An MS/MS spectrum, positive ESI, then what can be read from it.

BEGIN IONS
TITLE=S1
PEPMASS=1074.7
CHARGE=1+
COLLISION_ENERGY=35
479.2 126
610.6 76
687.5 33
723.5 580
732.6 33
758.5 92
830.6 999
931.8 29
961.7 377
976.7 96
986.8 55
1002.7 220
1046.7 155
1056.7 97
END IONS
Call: Best ion formula, uncertain: C53H93KN7O13+. This ion alone may not settle the call. It comes off at 102.3 min.

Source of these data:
Listed for the study as a whole: food metagenome, blank sample
Mass spectrometer: LTQ-FT (Thermo Fisher Scientific)
Sample: organism: food metagenome; food: Natto
Dataset: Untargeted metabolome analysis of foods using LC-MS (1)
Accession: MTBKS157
